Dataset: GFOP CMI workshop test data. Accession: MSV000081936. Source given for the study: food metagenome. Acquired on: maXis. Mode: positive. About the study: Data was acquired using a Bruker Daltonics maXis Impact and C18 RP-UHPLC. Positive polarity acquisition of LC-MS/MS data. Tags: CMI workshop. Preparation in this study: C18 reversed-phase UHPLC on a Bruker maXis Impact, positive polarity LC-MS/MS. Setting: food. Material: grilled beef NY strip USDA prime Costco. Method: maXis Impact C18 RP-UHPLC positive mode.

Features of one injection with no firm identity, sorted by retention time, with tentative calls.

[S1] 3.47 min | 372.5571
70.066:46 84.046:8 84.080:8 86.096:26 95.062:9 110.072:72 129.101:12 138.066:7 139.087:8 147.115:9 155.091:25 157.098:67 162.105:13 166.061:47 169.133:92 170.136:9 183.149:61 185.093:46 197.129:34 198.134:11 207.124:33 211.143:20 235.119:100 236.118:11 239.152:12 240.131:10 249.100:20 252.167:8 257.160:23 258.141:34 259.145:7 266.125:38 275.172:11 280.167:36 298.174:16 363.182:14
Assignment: Low-mass fragments fit 169.133 C9H17N2O+, 138.066 C6H8N3O+, 110.072 C5H8N3+, 86.096 C5H12N+. Possible markers: 110.072 (histidine immonium), 86.096 (leucine or isoleucine immonium).

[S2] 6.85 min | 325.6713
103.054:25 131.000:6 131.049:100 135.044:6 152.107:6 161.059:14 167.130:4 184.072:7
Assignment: Low-mass fragments fit 103.054 C8H7+.

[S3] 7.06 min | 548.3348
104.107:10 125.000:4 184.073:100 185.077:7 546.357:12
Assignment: Best ion formula, uncertain: C27H51NO8P+.
Annotated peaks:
m/z 184.073 C5H15NO4P+
m/z 104.107 C5H14NO+

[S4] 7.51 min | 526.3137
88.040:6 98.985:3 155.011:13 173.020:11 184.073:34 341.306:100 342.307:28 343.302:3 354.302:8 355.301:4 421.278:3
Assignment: A weak lead: LPS 18:0, C24H48NO9P, [M+H]+.
Annotated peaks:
m/z 354.302 C21H40NO3+
m/z 341.306 C21H41O3+
m/z 184.073 C5H15NO4P+
m/z 155.011 C3H8O5P+
m/z 88.040 C3H6NO2+

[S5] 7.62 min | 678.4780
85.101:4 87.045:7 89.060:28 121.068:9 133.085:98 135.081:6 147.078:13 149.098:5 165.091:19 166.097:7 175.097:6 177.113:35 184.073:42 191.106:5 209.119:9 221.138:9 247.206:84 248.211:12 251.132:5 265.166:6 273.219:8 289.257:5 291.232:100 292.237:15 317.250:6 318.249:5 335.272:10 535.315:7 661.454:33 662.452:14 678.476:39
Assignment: Low-mass fragments fit 135.081 C9H11O+, 89.060 C4H9O2+. Possible markers: 89.060 (polyethylene glycol unit).

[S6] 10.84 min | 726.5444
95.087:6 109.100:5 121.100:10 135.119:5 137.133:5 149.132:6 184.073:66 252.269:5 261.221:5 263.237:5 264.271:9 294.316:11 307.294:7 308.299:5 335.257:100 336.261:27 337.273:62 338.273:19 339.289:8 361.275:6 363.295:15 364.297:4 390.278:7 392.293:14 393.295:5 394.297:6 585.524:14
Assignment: Ion formula C41H77NO7P+; adduct and structure open. Likely class: Glycerophospholipids.
Annotated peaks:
m/z 585.524 C39H69O3+
m/z 392.293 C20H43NO4P+
m/z 361.275 C23H37O3+
m/z 339.289 C21H39O3+
m/z 337.273 C21H37O3+
m/z 294.316 C20H40N+
m/z 263.237 C18H31O+
m/z 261.221 C18H29O+
m/z 252.269 C17H34N+
m/z 184.073 C5H15NO4P+
m/z 149.132 C11H17+
m/z 137.133 C10H17+

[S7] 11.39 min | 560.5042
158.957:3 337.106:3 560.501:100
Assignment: Best ion formula, uncertain: C34H67NNaO3+. Another ion of the same compound would help confirm this.

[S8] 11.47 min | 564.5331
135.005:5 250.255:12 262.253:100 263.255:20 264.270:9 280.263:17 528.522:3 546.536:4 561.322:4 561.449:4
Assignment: C36H70NO3+; most likely C36H69NO3 as [M+H]+. No structure assigned. This scan alone may not settle the call.
Annotated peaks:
m/z 280.263 C18H34NO+
m/z 262.253 C18H32N+

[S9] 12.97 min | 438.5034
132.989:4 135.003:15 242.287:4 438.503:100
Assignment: Best ion formula, uncertain: C30H64N+.

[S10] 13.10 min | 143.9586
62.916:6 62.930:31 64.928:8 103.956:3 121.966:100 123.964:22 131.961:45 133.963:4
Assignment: Likely inorganic or metal-containing ion.
